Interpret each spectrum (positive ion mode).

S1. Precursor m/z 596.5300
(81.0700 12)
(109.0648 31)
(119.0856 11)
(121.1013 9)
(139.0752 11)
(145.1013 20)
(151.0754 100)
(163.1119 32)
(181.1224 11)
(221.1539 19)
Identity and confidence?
Small ions: 163.1119 C11H15O+, 145.1013 C11H13+, 119.0856 C9H11+, 81.0700 C6H9+. No confident formula. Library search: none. Elutes at 7.5 min.

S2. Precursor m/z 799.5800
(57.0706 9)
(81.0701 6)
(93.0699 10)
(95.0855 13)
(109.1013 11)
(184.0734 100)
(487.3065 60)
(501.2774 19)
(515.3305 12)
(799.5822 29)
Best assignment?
Small ions: 109.1013 C8H13+, 95.0855 C7H11+, 93.0699 C7H9+, 81.0701 C6H9+, 57.0706 C4H9+. No confident formula. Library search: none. Elutes at 7.5 min.

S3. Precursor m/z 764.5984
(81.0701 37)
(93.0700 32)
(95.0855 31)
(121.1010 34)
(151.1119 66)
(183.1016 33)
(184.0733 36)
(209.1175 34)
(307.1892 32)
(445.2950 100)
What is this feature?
Small ions: 95.0855 C7H11+, 93.0700 C7H9+, 81.0701 C6H9+. No confident formula. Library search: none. Elutes at 7.5 min.

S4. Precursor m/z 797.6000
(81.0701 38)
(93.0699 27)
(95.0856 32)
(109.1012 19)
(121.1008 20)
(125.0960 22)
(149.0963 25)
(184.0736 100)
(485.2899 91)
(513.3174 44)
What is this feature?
Small ions: 109.1012 C8H13+, 95.0856 C7H11+, 93.0699 C7H9+, 81.0701 C6H9+. No confident formula. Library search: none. Elutes at 7.5 min.

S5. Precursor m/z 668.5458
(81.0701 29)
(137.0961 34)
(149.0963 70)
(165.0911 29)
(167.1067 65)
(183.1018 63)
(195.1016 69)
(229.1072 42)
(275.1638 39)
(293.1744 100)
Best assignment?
Candidate ion formulas, none certain: C39H74NO7+ (96% of fragment height). Assuming C39H74NO7+: assigned ions: 293.1744 C17H25O4+, 275.1638 C17H23O3+, 229.1072 C11H17O5+, 195.1016 C11H15O3+, 183.1018 C10H15O3+, 167.1067 C10H15O2+, 165.0911 C10H13O2+, 137.0961 C9H13O+, 81.0701 C6H9+. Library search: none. Elutes at 7.5 min.

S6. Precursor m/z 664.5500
(87.0440 57) "C4H7O2+"
(133.1014 28)
(151.1120 29)
(153.0911 29)
(167.1069 40) "C10H15O2+"
(183.1017 100) "C10H15O3+"
(195.1017 52) "C11H15O3+"
(209.1171 39) "C12H17O3+"
(277.1795 35) "C17H25O3+"
(295.1902 38) "C17H27O4+"
What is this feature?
Ion formula probably C40H74NO6+. Elutes at 7.5 min.

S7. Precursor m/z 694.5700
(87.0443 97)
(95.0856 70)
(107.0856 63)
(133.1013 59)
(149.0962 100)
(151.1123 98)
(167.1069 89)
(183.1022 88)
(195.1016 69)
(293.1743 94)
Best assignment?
Small ions: 107.0856 C8H11+, 95.0856 C7H11+, 87.0443 C4H7O2+. No confident formula. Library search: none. Elutes at 7.5 min.

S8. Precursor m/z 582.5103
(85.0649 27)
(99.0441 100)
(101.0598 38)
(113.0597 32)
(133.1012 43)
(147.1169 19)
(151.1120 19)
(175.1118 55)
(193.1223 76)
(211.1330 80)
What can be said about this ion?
Candidate ion formulas, none certain: C35H68NO5+ (97% of fragment height). Top candidate: [M+NH4]+ of C35H64O5. Assuming C35H68NO5+: peaks explained: 211.1330 C12H19O3+, 193.1223 C12H17O2+, 175.1118 C12H15O+, 147.1169 C11H15+, 113.0597 C6H9O2+, 101.0598 C5H9O2+, 99.0441 C5H7O2+, 85.0649 C5H9O+. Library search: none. Elutes at 7.5 min.

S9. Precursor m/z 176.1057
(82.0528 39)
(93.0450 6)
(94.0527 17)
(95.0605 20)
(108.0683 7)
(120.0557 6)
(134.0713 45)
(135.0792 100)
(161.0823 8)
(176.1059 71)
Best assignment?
Small ions: 134.0713 C7H8N3+. No confident formula. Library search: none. Elutes at 7.5 min.

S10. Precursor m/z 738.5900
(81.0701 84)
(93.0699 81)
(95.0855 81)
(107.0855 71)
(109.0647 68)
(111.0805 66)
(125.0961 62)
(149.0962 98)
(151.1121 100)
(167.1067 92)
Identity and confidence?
Small ions: 111.0805 C7H11O+, 107.0855 C8H11+, 95.0855 C7H11+, 93.0699 C7H9+, 81.0701 C6H9+. Candidate ion formulas, none certain: C43H80NO8+ (100% of fragment height). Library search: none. Elutes at 7.5 min.

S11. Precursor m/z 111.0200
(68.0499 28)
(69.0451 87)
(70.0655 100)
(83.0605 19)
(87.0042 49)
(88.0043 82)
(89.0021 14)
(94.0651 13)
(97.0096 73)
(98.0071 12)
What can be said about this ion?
No confident formula. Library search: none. Elutes at 7.6 min.

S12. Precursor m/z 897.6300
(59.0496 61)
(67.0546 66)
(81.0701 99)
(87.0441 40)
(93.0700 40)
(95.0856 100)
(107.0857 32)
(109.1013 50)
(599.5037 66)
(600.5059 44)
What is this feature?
Small ions: 109.1013 C8H13+, 107.0857 C8H11+, 95.0856 C7H11+, 93.0700 C7H9+, 87.0441 C4H7O2+, 81.0701 C6H9+, 67.0546 C5H7+, 59.0496 C3H7O+. No confident formula. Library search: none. Elutes at 7.6 min.

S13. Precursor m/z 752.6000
(81.0701 100) "C6H9+"
(87.0442 98) "C4H7O2+"
(93.0701 67) "C7H9+"
(95.0857 65) "C7H11+"
(107.0855 59) "C8H11+"
(109.0648 55) "C7H9O+"
(111.0804 70) "C7H11O+"
(149.0963 67)
(151.1120 83)
(262.2533 54) "C18H32N+"
Best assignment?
Ion formula probably C44H82NO8+. This scan alone may not settle the call. Elutes at 7.6 min.

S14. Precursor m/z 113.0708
(54.0344 12) "C3H4N+ (C2H5NO lost)"
(69.0451 5) "C3H5N2+ (C2H4O lost)"
(70.0655 9) "C4H8N+ (HNCO lost)"
(71.0607 10) "C3H7N2+ (C2H2O lost)"
(72.0811 3)
(83.0606 100) "C4H7N2+ (CH2O lost)"
(89.0021 3)
(95.0604 5) "C5H7N2+ (H2O lost)"
(96.0808 5)
(113.0710 16) "C5H9N2O+ precursor"
Annotation?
Likely formula C5H8N2O ([M+H]+, ion C5H9N2O+). Elutes at 7.6 min.

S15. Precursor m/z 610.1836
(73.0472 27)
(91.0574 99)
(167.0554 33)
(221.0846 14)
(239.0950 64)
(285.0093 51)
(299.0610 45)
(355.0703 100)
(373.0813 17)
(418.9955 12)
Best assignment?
Reads as siloxane background ion. Elutes at 7.6 min.

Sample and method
Organism or sample type: Homo sapiens
Instrument: Q Exactive
Study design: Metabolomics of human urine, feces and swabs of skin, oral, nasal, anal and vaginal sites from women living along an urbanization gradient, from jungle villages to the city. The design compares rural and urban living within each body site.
Extract: ethanol-water (9:1)
Clinical group: healthy
Method: C18 positive ESI, Q Exactive
Material: oral cavity
Dataset: Amerindians UrbanizationGradient
